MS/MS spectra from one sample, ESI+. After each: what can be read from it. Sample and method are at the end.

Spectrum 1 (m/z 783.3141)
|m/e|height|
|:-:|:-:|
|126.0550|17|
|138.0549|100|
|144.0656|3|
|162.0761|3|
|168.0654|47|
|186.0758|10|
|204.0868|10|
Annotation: Small ions: 138.0549 C7H8NO2+, 126.0550 C6H8NO2+. Elutes at 5.3 min.

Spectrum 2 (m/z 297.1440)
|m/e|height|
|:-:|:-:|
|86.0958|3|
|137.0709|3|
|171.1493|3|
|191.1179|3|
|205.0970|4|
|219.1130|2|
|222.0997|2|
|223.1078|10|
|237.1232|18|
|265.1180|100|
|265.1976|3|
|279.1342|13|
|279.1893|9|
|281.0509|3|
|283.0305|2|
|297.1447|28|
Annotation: Tentative composition C14H21N2O5+. Elutes at 5.3 min.

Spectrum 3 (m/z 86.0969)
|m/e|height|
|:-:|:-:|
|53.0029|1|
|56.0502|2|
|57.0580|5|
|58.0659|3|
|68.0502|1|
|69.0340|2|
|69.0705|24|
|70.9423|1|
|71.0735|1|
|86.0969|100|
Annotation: Mass differences fit NH3 to 69.0705, C2H4 to 58.0659. Small ions: 69.0705 C5H9+. Elutes at 5.3 min.

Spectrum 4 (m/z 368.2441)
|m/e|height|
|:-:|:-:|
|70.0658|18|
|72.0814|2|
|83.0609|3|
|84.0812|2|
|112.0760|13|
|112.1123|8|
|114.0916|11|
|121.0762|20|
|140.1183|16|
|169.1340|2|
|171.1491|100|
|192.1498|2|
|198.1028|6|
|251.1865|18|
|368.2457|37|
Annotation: Small ions: 140.1183 C7H14N3+, 121.0762 C7H9N2+, 114.0916 C6H12NO+, 112.1123 C7H14N+, 112.0760 C6H10NO+, 70.0658 C4H8N+. Elutes at 5.3 min.

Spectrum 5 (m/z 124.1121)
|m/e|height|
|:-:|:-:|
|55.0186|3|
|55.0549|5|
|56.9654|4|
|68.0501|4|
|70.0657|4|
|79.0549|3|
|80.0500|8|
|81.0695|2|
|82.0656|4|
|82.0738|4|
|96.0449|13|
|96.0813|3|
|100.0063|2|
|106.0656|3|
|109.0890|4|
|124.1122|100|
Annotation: Composition C8H14N+; not identified further. Confidence 0.94. Elutes at 5.5 min.
Peak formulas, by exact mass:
- 124.1122 C8H14N+ (precursor)
- 96.0813 C6H10N+ (C2H4 lost)
- 82.0656 C5H8N+ (C3H6 lost)
- 81.0695 C6H9+ (C2H5N lost)
- 80.0500 C5H6N+ (C3H8 lost)
- 79.0549 C6H7+ (C2H7N lost)
- 70.0657 C4H8N+ (C4H6 lost)
- 68.0501 C4H6N+ (C4H8 lost)
- 55.0549 C4H7+ (C4H7N lost)

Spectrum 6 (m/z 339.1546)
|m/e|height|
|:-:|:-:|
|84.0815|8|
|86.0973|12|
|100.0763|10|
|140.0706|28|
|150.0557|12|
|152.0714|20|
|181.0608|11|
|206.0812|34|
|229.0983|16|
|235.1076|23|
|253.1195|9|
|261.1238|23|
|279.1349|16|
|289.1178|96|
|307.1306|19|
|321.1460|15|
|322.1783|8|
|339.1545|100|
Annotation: Likely formula C16H22N2O6 ([M+H]+, ion C16H23N2O6+). Confidence 0.80. Elutes at 5.4 min.
Peak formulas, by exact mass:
- 339.1545 C16H23N2O6+ (precursor)
- 321.1460 C16H21N2O5+ (H2O lost)
- 307.1306 C15H19N2O5+ (CH4O lost)
- 279.1349 C14H19N2O4+ (C2H4O2 lost)
- 261.1238 C14H17N2O3+ (C2H6O3 lost)
- 253.1195 C12H17N2O4+ (C4H6O2 lost)
- 235.1076 C12H15N2O3+
- 229.0983 C13H13N2O2+
- 206.0812 C11H12NO3+
- 181.0608 C8H9N2O3+
- 152.0714 C8H10NO2+
- 150.0557 C8H8NO2+
- 140.0706 C7H10NO2+
- 100.0763 C5H10NO+
- 86.0973 C5H12N+
- 84.0815 C5H10N+

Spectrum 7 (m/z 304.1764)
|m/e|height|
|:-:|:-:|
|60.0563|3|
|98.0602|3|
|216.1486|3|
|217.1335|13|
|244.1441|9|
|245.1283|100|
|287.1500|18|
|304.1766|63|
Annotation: Tentatively N=C(N)NCCCC1NC(=O)C(Cc2ccccc2)NC1=O or a related isomer (C15H21N5O2, [M+H]+). Class: Carboxylic acids and derivatives. Confidence 0.53. Elutes at 5.3 min.
Possible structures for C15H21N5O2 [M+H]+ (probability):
- N=C(N)NCCCC1NC(=O)C(Cc2ccccc2)NC1=O: 0.53
- not listed: 0.47
Peak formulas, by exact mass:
- 304.1766 C15H22N5O2+ (precursor)
- 217.1335 C13H17N2O+ (C2H5N3O lost)

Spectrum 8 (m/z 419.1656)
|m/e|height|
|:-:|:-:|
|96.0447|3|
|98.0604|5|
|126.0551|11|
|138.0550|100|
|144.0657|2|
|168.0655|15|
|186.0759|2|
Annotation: Small ions: 138.0550 C7H8NO2+, 126.0551 C6H8NO2+. Elutes at 5.3 min.

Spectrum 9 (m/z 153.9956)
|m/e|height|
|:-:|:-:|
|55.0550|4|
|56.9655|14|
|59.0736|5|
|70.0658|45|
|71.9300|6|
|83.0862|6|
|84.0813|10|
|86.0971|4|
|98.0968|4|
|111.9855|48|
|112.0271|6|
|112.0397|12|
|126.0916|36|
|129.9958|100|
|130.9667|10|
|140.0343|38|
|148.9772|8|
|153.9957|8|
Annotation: Mass differences fit C2H2O to 111.9855. Elutes at 5.5 min.

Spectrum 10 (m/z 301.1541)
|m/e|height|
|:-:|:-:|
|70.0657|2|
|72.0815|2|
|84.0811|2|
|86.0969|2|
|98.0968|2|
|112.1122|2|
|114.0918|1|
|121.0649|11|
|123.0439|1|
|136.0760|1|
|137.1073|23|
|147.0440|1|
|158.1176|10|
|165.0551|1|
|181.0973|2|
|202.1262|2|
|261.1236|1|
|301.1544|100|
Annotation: Likely formula C17H20N2O3 ([M+H]+, ion C17H21N2O3+). Confidence 0.86. Elutes at 5.3 min.
Peak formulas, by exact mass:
- 301.1544 C17H21N2O3+ (precursor)
- 261.1236 C14H17N2O3+ (C3H4 lost)
- 181.0973 C9H13N2O2+
- 165.0551 C9H9O3+
- 158.1176 C8H16NO2+
- 147.0440 C9H7O2+
- 137.1073 C8H13N2+
- 136.0760 C8H10NO+
- 123.0439 C7H7O2+
- 121.0649 C8H9O+
- 114.0918 C6H12NO+
- 112.1122 C7H14N+
- 98.0968 C6H12N+
- 86.0969 C5H12N+
- 84.0811 C5H10N+
- 72.0815 C4H10N+
- 70.0657 C4H8N+

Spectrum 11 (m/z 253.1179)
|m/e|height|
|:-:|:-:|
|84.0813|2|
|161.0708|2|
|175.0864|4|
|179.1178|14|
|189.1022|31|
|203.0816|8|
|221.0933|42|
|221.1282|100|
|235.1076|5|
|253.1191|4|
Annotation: Likely formula C12H16N2O4 ([M+H]+, ion C12H17N2O4+). Elutes at 5.4 min.

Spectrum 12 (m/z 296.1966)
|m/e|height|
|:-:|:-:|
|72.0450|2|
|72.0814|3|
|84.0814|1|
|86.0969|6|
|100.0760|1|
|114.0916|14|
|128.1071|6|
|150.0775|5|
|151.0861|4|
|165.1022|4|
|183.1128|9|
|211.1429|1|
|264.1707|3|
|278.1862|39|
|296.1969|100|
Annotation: Likely formula C15H25N3O3 ([M+H]+, ion C15H26N3O3+). Confidence 0.74. Elutes at 5.3 min.
Peak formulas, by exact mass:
- 296.1969 C15H26N3O3+ (precursor)
- 278.1862 C15H24N3O2+ (H2O lost)
- 264.1707 C14H22N3O2+ (CH4O lost)
- 183.1128 C9H15N2O2+
- 165.1022 C9H13N2O+
- 151.0861 C8H11N2O+
- 128.1071 C7H14NO+
- 114.0916 C6H12NO+
- 86.0969 C5H12N+
- 72.0814 C4H10N+
- 72.0450 C3H6NO+

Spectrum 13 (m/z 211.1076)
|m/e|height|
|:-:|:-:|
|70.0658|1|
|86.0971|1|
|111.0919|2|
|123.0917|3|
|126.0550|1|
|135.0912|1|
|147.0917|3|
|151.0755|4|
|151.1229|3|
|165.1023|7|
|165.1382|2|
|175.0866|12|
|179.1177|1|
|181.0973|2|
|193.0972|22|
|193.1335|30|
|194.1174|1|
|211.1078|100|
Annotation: Likely formula C10H14N2O3 ([M+H]+, ion C10H15N2O3+). Confidence 0.85. Elutes at 5.4 min.
Peak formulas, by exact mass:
- 211.1078 C10H15N2O3+ (precursor)
- 193.0972 C10H13N2O2+ (H2O lost)
- 181.0973 C9H13N2O2+ (CH2O lost)
- 175.0866 C10H11N2O+ (2 H2O lost)
- 165.1023 C9H13N2O+ (CH2O2 lost)
- 151.0755 C9H11O2+ (CH4N2O lost)
- 147.0917 C9H11N2+ (CH2O2 + H2O lost)
- 123.0917 C7H11N2+ (C3H4O3 lost)
- 111.0919 C6H11N2+

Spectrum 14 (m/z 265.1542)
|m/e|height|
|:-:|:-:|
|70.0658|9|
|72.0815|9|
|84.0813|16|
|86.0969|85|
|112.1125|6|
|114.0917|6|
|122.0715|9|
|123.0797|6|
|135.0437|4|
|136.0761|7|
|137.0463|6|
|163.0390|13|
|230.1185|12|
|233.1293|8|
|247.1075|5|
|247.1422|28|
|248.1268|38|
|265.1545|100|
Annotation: Likely formula C14H20N2O3 ([M+H]+, ion C14H21N2O3+). Confidence 0.82. Elutes at 5.3 min.
Possible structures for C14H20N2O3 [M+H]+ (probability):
- Propacetamol, CCN(CC)CC(=O)Oc1ccc(NC(C)=O)cc1: 0.22
- not listed: 0.78
Peak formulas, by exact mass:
- 265.1545 C14H21N2O3+ (precursor)
- 233.1293 C13H17N2O2+ (CH4O lost)
- 230.1185 C14H16NO2+ (H2O + NH3 lost)
- 163.0390 C9H7O3+
- 136.0761 C8H10NO+
- 135.0437 C8H7O2+
- 114.0917 C6H12NO+
- 112.1125 C7H14N+
- 86.0969 C5H12N+
- 84.0813 C5H10N+
- 72.0815 C4H10N+
- 70.0658 C4H8N+

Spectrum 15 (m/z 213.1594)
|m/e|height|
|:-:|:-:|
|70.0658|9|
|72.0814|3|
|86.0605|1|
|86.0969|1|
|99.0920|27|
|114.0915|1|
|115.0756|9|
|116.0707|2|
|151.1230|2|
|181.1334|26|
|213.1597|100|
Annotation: Likely formula C11H20N2O2 ([M+H]+, ion C11H21N2O2+). Confidence 0.82. Elutes at 5.5 min.
Peak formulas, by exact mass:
- 213.1597 C11H21N2O2+ (precursor)
- 181.1334 C10H17N2O+ (CH4O lost)
- 151.1230 C9H15N2+ (C2H6O2 lost)
- 116.0707 C5H10NO2+ (C6H11N lost)
- 115.0756 C6H11O2+ (C5H10N2 lost)
- 114.0915 C6H12NO+ (C5H9NO lost)
- 99.0920 C5H11N2+
- 72.0814 C4H10N+
- 70.0658 C4H8N+

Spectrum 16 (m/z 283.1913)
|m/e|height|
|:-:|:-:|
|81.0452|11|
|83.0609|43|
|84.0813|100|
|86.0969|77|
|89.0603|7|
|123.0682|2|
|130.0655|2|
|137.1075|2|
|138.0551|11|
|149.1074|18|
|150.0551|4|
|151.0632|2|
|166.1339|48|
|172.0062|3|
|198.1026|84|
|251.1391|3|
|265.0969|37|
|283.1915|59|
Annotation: Tentative composition C17H23N4+. Confidence 0.51. Elutes at 5.4 min.
Peak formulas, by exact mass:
- 283.1915 C17H23N4+ (precursor)
- 198.1026 C12H12N3+ (C5H11N lost)
- 166.1339 C9H16N3+
- 149.1074 C9H13N2+
- 86.0969 C5H12N+
- 84.0813 C5H10N+
- 83.0609 C4H7N2+
- 81.0452 C4H5N2+

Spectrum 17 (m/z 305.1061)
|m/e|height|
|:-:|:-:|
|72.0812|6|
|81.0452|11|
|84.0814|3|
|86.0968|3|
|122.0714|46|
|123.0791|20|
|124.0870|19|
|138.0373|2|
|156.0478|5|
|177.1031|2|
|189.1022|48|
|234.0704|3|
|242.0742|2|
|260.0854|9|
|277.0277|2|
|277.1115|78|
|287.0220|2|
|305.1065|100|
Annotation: Mass differences fit CO to 277.1115, CH3NO to 260.0854. Small ions: 124.0870 C6H10N3+, 122.0714 C6H8N3+, 81.0452 C4H5N2+, 72.0812 C4H10N+. Elutes at 5.4 min.

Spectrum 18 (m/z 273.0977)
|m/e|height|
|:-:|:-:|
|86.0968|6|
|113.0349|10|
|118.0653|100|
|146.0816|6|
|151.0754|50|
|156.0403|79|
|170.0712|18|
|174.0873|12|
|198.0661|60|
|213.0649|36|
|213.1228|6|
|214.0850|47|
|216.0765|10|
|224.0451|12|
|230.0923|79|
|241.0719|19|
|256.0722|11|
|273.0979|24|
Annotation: Likely formula C13H12N4O3 ([M+H]+, ion C13H13N4O3+). Confidence 0.77. Elutes at 5.3 min.
Peak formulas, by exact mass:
- 273.0979 C13H13N4O3+ (precursor)
- 256.0722 C13H10N3O3+ (NH3 lost)
- 241.0719 C12H9N4O2+ (CH4O lost)
- 230.0923 C12H12N3O2+ (HNCO lost)
- 216.0765 C11H10N3O2+ (C2H3NO lost)
- 214.0850 C11H10N4O+•
- 198.0661 C11H8N3O+ (C2H5NO2 lost)
- 170.0712 C10H8N3+
- 156.0403 C5H6N3O3+
- 151.0754 C9H11O2+
- 118.0653 C8H8N+
- 113.0349 C4H5N2O2+

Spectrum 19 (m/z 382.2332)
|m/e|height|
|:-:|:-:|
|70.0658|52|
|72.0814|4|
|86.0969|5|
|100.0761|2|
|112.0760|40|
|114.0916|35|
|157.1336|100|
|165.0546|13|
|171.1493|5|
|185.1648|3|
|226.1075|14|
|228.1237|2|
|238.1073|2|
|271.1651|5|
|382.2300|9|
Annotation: Tentative composition C19H32N3O5+. Confidence 0.51. Elutes at 5.3 min.
Peak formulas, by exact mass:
- 271.1651 C13H23N2O4+
- 226.1075 C11H16NO4+
- 171.1493 C9H19N2O+
- 165.0546 C9H9O3+
- 157.1336 C8H17N2O+
- 114.0916 C6H12NO+
- 112.0760 C6H10NO+
- 86.0969 C5H12N+
- 70.0658 C4H8N+

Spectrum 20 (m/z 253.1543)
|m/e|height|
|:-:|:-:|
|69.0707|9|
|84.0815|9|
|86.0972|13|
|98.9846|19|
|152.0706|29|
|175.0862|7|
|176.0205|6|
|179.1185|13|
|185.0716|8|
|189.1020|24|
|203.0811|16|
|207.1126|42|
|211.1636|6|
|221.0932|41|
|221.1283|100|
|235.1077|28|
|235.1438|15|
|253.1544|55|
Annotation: Likely formula C13H20N2O3 ([M+H]+, ion C13H21N2O3+). This scan alone may not settle the call. Confidence 0.92. Elutes at 5.4 min.
Peak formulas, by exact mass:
- 253.1544 C13H21N2O3+ (precursor)
- 221.1283 C12H17N2O2+ (CH4O lost)
- 207.1126 C11H15N2O2+ (C2H6O lost)
- 189.1020 C11H13N2O+ (C2H8O2 lost)
- 179.1185 C10H15N2O+ (C3H6O2 lost)
- 175.0862 C10H11N2O+ (C3H10O2 lost)
- 152.0706 C8H10NO2+
- 86.0972 C5H12N+
- 84.0815 C5H10N+
- 69.0707 C5H9+

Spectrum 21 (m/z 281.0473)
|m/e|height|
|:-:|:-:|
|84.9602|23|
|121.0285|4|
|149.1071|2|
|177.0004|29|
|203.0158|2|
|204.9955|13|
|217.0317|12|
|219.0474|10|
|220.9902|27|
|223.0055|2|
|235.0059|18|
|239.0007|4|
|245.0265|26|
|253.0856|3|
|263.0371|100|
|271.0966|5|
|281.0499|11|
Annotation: Mass differences fit H2O to 263.0371, 2 H2O to 245.0265, C2H6O to 235.0059, CH2O2 + H2O to 217.0317. Elutes at 5.5 min.

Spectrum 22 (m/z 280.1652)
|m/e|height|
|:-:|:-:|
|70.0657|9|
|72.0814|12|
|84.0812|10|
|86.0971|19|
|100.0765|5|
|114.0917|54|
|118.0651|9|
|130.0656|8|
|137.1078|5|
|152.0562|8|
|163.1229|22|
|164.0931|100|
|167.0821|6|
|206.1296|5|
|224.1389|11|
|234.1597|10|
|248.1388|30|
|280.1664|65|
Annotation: Composition C14H22N3O3+; not identified further. Elutes at 5.4 min.

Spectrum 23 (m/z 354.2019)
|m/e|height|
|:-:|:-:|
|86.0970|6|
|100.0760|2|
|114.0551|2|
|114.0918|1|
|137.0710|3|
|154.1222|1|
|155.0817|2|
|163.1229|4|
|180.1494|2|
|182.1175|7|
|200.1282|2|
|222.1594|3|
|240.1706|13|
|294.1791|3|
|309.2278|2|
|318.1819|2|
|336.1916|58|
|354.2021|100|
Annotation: Likely formula C17H27N3O5 ([M+H]+, ion C17H28N3O5+). Elutes at 5.3 min.

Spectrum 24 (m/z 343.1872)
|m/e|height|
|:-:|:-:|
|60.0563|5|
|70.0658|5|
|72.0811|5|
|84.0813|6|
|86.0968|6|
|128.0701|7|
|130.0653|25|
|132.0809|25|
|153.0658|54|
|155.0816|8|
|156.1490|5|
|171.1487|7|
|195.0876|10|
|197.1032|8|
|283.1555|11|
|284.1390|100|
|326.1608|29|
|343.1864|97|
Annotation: Mass differences fit NH3 to 326.1608. Small ions: 155.0816 C7H11N2O2+, 153.0658 C7H9N2O2+, 132.0809 C9H10N+, 130.0653 C9H8N+, 86.0968 C5H12N+, 84.0813 C5H10N+, 70.0658 C4H8N+. Candidate ion formulas, none certain: C17H23N6O2+ (82% of fragment height). Elutes at 5.4 min.

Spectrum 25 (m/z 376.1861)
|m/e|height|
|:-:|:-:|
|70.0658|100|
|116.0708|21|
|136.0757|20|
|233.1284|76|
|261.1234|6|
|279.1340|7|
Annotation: Tentatively Pro-Tyr-Pro, O=C(NC(Cc1ccc(O)cc1)C(=O)N1CCCC1C(=O)O)C1CCCN1 or a related isomer (C19H25N3O5, [M+H]+). Confidence 0.68. Elutes at 5.5 min.
Possible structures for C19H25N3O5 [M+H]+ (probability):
- Pro-Tyr-Pro, O=C(NC(Cc1ccc(O)cc1)C(=O)N1CCCC1C(=O)O)C1CCCN1: 0.68
- Tyr-Pro-Pro, NC(Cc1ccc(O)cc1)C(=O)N1CCCC1C(=O)N1CCCC1C(=O)O: 0.03
- not listed: 0.29
Peak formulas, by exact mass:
- 279.1340 C14H19N2O4+ (C5H7NO lost)
- 261.1234 C14H17N2O3+
- 233.1284 C13H17N2O2+
- 136.0757 C8H10NO+
- 116.0708 C5H10NO2+
- 70.0658 C4H8N+

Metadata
Organism: Caenorhabditis elegans
Mass spectrometer: Q Exactive HF
Genotype: wild type (N2)
Material: spent medium (exo-metabolome)
Method: MS2 acquisition: top5
Project: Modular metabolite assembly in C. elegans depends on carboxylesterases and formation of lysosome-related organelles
